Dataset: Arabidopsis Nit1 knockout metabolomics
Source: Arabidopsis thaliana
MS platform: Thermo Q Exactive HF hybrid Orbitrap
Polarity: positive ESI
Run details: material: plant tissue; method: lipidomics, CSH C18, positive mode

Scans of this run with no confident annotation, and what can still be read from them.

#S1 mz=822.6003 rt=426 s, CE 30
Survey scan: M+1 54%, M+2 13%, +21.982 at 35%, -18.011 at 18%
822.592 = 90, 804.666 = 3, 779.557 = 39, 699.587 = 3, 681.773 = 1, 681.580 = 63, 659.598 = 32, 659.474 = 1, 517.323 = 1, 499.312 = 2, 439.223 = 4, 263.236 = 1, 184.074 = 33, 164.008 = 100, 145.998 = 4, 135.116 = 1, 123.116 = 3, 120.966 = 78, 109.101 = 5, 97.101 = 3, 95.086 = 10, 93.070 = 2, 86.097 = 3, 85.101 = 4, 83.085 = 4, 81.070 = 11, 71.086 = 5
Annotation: Losses from the precursor: C2H8NO4P to 681.580. By mass alone: 109.101 C8H13+, 95.086 C7H11+, 81.070 C6H9+, 71.086 C5H11+.

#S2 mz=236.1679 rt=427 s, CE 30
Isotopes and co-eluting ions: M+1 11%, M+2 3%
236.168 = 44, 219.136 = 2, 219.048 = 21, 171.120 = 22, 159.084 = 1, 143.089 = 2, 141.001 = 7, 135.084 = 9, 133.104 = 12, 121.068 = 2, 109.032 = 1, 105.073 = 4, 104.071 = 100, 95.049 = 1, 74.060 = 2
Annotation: Candidate ion formulas, none certain: C11H26NO2S+, score 0.87. Assuming C11H26NO2S+: assigned ions: 171.120 C10H19S+, 135.084 C6H15OS+, 133.104 C7H17S+, 104.071 C4H10NO2+.

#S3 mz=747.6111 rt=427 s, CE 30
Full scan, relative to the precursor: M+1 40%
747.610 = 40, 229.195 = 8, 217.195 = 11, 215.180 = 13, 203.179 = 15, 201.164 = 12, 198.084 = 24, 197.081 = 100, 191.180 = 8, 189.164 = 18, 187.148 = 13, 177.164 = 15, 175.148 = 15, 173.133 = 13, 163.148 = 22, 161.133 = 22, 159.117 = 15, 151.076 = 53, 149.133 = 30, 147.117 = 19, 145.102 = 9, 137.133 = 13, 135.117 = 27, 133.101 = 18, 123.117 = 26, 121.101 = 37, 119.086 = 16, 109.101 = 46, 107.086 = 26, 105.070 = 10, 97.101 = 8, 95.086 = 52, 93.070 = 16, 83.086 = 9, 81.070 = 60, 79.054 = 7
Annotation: Tentative composition C49H80NO4+. The selected precursor is its M+1 isotope peak. (p = 0.67)

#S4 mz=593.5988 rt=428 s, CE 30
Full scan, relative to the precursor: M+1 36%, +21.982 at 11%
593.599 = 17 = C38H77N2O2+ (precursor), 327.337 = 25 = C20H43N2O+, 310.311 = 100 = C20H40NO+, 309.327 = 29 = C20H41N2+
Annotation: Likely CCCCCCCCCCCCCCCCCC(=O)NCCNC(=O)CCCCCCCCCCCCCCCCC or a close isomer (C38H76N2O2, [M+H]+). (p = 0.75).
Possible structures for C38H76N2O2 [M+H]+ (probability): CCCCCCCCCCCCCCCCCC(=O)NCCNC(=O)CCCCCCCCCCCCCCCCC, p=0.75 | not listed, p=0.25

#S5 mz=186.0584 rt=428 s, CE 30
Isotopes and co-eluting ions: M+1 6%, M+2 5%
186.058 = 100 = C8H12NO2S+ (precursor), 168.048 = 2 = C8H10NOS+, 106.065 = 6 = C7H8N+, 93.057 = 1 = C6H7N+•
Annotation: Tentative composition C8H12NO2S+. The call may need more than this one scan. (p = 0.82)

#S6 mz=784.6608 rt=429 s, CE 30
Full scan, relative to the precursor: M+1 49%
749.619 = 4, 643.534 = 6, 387.292 = 4, 257.154 = 5 = C17H21O2+, 205.123 = 4, 203.180 = 4 = C15H23+, 203.107 = 5 = C13H15O2+, 201.091 = 5 = C13H13O2+, 191.179 = 4, 191.107 = 6 = C12H15O2+, 189.163 = 5 = C14H21+, 184.074 = 18, 177.164 = 5 = C13H21+, 177.091 = 3, 175.149 = 6 = C13H19+, 163.148 = 8 = C12H19+, 161.132 = 5 = C12H17+, 159.117 = 4, 151.076 = 100 = C9H11O2+, 149.133 = 16 = C11H17+, 147.117 = 7 = C11H15+, 137.132 = 5 = C10H17+, 135.117 = 13 = C10H15+, 133.102 = 7 = C10H13+, 123.117 = 11 = C9H15+, 123.080 = 4 = C8H11O+, 121.101 = 18 = C9H13+, 119.086 = 7 = C9H11+, 109.101 = 22 = C8H13+, 107.086 = 16 = C8H11+, 105.070 = 6 = C8H9+, 95.086 = 33 = C7H11+, 93.070 = 9 = C7H9+, 83.086 = 4 = C6H11+, 81.070 = 39 = C6H9+, 79.054 = 6 = C6H7+
Annotation: Tentative composition C53H86NO3+. (p = 0.58)

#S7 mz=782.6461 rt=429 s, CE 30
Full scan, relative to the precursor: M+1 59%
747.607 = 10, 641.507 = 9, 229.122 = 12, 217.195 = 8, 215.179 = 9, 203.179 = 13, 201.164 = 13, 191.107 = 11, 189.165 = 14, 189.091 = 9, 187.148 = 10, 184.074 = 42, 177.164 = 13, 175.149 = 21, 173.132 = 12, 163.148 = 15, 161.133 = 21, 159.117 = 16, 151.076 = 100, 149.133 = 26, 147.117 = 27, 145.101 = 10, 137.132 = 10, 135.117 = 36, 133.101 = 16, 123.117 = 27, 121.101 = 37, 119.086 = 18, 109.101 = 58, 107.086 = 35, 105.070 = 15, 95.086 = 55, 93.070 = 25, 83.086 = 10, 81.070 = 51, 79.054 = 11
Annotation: By mass alone: 161.133 C12H17+, 159.117 C12H15+, 151.076 C9H11O2+, 149.133 C11H17+, 147.117 C11H15+, 137.132 C10H17+, 135.117 C10H15+, 133.101 C10H13+, 123.117 C9H15+, 121.101 C9H13+, 119.086 C9H11+, 109.101 C8H13+, 107.086 C8H11+, 105.070 C8H9+, 95.086 C7H11+, 93.070 C7H9+, 83.086 C6H11+, 81.070 C6H9+, 79.054 C6H7+.

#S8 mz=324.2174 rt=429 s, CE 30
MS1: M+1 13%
304.206 = 8, 205.086 = 8, 152.832 = 5, 149.023 = 100 = C8H5O3+, 83.002 = 4
Annotation: C18H30NO4+; most likely C18H26O4 as [M+NH4]+. No structure assigned. Likely class: Benzene and substituted derivatives. (p = 0.83).
Possible structures for C18H26O4 [M+NH4]+ (probability): 1-O-butyl 2-O-hexyl benzene-1,2-dicarboxylate, CCCCCCOC(=O)c1ccccc1C(=O)OCCCC, p=0.12 | not listed, p=0.88
